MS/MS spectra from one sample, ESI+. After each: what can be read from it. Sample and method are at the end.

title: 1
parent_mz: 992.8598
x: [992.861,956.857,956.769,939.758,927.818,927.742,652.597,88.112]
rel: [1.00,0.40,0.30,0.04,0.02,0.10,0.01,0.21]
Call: Best ion formula, uncertain: C64H114NO6+. This scan alone may not settle the call. It comes off at 619 s.

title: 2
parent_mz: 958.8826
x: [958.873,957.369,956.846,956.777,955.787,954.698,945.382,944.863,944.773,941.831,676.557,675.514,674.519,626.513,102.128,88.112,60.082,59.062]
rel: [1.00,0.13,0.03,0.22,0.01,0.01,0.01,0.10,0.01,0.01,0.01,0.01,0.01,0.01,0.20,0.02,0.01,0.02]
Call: Ion formula C61H116NO6+; adduct and structure open. This scan alone may not settle the call. It comes off at 631 s.

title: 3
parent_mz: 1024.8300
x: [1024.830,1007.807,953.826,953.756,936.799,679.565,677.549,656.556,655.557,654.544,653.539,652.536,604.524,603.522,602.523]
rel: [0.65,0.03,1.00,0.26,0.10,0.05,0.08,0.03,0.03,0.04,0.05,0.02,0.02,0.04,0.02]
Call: Best ion formula, uncertain: C67H110NO6+. It comes off at 627 s.
Annotated peaks: 654.544 C42H72NO4+; 677.549 C45H73O4+; 679.565 C45H75O4+; 953.756 C63H101O6+ loss of C4H9N; 953.826 C65H109O4+ loss of C2HNO2; 1024.830 C67H110NO6+ (precursor)

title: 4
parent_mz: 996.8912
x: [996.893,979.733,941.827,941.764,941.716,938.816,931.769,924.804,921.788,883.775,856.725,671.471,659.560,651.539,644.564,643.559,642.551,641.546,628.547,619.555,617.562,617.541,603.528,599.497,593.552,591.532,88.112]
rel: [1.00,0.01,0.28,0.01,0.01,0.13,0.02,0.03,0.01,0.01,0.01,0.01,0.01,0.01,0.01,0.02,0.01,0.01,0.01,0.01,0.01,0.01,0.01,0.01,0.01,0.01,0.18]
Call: Best ion formula, uncertain: C64H118NO6+. (p = 0.73). It comes off at 637 s.
Annotated peaks: 591.532 C38H71O4+; 628.547 C37H74NO6+; 644.564 C41H74NO4+; 924.804 C59H106NO6+ loss of C5H12; 938.816 C60H108NO6+ loss of C4H10; 996.893 C64H118NO6+ (precursor)

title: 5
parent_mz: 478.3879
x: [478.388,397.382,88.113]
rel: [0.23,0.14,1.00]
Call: Best ion formula, uncertain: C29H52NO4+. This scan alone may not settle the call. It comes off at 655 s.

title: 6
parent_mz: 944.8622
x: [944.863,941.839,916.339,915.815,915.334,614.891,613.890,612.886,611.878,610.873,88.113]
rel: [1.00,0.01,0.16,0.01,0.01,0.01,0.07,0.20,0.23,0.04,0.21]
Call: Best ion formula, uncertain: C60H114NO6+. This scan alone may not settle the call. It comes off at 631 s.

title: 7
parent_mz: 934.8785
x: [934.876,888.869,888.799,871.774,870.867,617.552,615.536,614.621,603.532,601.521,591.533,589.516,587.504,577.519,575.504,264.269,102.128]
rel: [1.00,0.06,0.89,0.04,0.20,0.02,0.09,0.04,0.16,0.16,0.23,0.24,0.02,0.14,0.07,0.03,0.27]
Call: Best ion formula, uncertain: C59H116NO6+. It comes off at 639 s.

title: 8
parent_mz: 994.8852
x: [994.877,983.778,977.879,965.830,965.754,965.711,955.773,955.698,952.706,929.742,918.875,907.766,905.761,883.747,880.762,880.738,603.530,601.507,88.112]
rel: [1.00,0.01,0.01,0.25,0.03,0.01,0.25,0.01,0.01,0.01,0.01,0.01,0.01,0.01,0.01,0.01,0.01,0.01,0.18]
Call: Best ion formula, uncertain: C64H116NO6+. This scan alone may not settle the call. (p = 0.76). It comes off at 629 s.

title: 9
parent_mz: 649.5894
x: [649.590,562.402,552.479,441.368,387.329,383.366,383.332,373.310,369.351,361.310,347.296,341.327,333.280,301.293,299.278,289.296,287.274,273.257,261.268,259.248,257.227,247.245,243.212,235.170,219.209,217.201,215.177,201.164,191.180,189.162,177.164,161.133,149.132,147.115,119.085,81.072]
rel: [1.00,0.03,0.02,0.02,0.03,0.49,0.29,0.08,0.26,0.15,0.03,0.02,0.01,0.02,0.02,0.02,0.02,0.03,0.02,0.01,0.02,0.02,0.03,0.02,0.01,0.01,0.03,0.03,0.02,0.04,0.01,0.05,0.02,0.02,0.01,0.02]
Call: Probably CE 18:2, C45H76O2, as [M+H]+. (p = 0.81). It comes off at 648 s.
Annotated peaks: 147.115 C11H15+; 161.133 C12H17+; 189.162 C14H21+; 201.164 C15H21+; 215.177 C16H23+; 243.212 C18H27+; 273.257 C20H33+; 287.274 C21H35+; 347.296 C23H39O2+; 361.310 C24H41O2+; 369.351 C27H45+; 373.310 C25H41O2+; 383.332 C27H43O+; 383.366 C28H47+; 649.590 C45H77O2+ (precursor)

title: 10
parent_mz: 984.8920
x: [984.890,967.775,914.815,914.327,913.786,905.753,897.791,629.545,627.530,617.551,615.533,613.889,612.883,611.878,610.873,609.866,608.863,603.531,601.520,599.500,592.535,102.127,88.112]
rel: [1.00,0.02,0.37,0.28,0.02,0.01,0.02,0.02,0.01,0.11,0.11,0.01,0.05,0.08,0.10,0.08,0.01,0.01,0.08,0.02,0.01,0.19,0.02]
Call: Best ion formula, uncertain: C63H118NO6+. (p = 0.77). It comes off at 634 s.
Annotated peaks: 599.500 C39H67O4+; 601.520 C39H69O4+; 615.533 C40H71O4+; 617.551 C40H73O4+; 629.545 C41H73O4+; 897.791 C58H105O6+ loss of C5H13N; 914.815 C58H108NO6+ loss of C5H10; 984.890 C63H118NO6+ (precursor)

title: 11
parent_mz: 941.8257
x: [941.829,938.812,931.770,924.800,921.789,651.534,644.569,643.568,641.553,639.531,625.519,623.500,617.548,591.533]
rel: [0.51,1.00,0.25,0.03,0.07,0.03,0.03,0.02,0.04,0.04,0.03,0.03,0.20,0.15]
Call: Best ion formula, uncertain: C59H109N2O6+. This ion alone may not settle the call. It comes off at 636 s.

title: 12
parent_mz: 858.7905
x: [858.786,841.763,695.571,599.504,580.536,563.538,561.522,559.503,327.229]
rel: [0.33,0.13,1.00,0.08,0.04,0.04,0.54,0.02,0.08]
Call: Ion formula C55H104NO5+; adduct and structure open. It comes off at 641 s.

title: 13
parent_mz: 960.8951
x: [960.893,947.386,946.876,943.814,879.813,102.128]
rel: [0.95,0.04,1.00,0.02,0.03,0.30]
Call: Best ion formula, uncertain: C61H118NO6+. (p = 0.80). It comes off at 642 s.
Annotated peaks: 946.876 C60H116NO6+ loss of CH2; 960.893 C61H118NO6+ (precursor)

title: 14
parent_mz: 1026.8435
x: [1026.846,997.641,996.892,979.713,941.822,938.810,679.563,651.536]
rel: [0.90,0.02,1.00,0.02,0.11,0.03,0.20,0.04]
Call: Best ion formula, uncertain: C67H110NO6+. The selected precursor is its M+2 isotope peak. It comes off at 637 s.

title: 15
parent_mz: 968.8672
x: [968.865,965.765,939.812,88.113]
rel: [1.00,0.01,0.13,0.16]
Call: Best ion formula, uncertain: C62H114NO6+. This scan alone may not settle the call. (p = 0.79). It comes off at 621 s.

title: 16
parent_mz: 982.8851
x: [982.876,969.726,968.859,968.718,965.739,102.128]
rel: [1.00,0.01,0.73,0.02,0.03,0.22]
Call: Best ion formula, uncertain: C63H116NO6+. Class: Glycerolipids. This scan alone may not settle the call. (p = 0.90). It comes off at 622 s.
Annotated peaks: 968.859 C62H114NO6+ loss of CH2; 982.876 C63H116NO6+ (precursor)

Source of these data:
Sample origin: Mus musculus
Sample metadata: time: 10 months; material: plasma; treatment: maternal Mediterranean diet plus BPA
Dataset: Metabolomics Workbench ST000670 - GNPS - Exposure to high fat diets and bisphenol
